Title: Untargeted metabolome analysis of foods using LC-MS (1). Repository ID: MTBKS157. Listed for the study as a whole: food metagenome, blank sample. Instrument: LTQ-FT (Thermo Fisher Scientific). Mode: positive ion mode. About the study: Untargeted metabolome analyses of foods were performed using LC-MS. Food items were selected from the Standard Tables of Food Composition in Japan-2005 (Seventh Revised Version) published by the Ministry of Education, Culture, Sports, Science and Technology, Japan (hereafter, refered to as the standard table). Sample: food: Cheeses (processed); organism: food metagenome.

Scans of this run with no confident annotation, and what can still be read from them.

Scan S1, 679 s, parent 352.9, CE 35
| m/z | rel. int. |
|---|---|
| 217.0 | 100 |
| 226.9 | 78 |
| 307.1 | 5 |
Likely inorganic or metal-containing ion.

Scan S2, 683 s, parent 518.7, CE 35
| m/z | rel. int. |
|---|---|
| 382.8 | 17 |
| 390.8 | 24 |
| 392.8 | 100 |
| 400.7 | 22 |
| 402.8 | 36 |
Likely inorganic or metal-containing ion.

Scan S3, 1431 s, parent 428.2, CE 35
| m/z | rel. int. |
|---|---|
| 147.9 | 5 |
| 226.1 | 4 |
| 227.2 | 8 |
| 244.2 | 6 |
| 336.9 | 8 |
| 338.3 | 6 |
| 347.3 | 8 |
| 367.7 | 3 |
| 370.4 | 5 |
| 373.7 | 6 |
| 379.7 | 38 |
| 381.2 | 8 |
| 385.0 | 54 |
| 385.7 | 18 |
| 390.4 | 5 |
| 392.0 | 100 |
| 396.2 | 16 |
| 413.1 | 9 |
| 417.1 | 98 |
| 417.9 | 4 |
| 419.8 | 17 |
Likely multiply charged ion. Another ion of the same compound would help confirm this. The spectrum may be mixed.

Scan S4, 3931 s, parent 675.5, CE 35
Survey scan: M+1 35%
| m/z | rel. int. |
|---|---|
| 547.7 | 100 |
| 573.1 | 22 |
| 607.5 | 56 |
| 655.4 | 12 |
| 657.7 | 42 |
Likely inorganic or metal-containing ion.

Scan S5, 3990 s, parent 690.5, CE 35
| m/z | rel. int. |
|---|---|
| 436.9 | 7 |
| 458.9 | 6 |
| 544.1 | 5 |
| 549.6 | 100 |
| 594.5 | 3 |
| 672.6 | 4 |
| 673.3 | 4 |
Likely inorganic or metal-containing ion.

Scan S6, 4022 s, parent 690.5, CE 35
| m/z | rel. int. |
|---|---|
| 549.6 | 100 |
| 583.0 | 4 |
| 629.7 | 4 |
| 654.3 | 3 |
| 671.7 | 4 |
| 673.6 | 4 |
Likely inorganic or metal-containing ion.

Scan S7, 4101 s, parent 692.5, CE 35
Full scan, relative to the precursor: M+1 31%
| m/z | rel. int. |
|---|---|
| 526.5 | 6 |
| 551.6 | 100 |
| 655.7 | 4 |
Likely inorganic or metal-containing ion.

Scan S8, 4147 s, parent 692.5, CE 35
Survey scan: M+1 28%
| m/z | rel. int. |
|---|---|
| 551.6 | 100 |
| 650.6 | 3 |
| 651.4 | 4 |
Likely inorganic or metal-containing ion.

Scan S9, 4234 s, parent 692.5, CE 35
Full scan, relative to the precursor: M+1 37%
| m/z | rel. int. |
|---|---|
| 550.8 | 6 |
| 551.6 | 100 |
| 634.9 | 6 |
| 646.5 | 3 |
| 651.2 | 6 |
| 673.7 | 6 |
Likely inorganic or metal-containing ion.

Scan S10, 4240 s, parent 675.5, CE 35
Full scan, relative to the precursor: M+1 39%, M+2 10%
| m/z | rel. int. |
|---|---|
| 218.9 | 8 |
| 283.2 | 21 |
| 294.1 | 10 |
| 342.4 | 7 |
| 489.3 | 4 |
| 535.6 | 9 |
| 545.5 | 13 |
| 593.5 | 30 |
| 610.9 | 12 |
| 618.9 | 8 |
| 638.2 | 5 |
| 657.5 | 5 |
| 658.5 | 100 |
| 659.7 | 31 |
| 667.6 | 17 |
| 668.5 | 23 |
Likely inorganic or metal-containing ion.

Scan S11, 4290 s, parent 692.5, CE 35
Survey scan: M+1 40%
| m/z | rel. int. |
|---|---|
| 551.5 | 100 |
Likely inorganic or metal-containing ion.

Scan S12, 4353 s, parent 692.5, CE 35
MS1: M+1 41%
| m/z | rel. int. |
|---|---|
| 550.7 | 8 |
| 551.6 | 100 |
Likely inorganic or metal-containing ion.

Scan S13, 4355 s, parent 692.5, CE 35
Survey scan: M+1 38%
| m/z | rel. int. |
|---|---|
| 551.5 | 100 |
Likely inorganic or metal-containing ion.

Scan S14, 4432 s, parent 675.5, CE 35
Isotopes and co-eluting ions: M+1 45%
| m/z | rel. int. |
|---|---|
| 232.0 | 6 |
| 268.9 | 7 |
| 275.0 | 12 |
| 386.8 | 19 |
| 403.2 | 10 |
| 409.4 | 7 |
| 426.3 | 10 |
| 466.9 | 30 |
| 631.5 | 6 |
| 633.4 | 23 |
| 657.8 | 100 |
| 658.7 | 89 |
Likely inorganic or metal-containing ion.

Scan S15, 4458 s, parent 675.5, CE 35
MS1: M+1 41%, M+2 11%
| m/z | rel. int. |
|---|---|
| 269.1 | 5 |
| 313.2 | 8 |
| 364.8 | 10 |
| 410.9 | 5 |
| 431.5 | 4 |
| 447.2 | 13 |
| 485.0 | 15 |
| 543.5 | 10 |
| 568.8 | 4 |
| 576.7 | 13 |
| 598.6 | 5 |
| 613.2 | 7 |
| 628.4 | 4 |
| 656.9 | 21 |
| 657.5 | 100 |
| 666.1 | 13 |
Likely inorganic or metal-containing ion.

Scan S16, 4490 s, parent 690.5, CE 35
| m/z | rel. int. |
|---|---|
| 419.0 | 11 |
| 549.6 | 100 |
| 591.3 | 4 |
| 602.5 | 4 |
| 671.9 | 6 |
Likely inorganic or metal-containing ion.

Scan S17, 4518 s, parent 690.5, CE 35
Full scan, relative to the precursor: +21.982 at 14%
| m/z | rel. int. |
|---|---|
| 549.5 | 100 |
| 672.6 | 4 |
Likely inorganic or metal-containing ion.

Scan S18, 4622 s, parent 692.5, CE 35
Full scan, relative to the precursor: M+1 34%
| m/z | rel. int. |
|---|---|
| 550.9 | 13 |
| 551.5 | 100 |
Likely inorganic or metal-containing ion.

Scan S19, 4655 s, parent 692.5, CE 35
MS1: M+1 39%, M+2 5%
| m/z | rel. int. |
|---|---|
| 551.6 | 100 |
Likely inorganic or metal-containing ion.
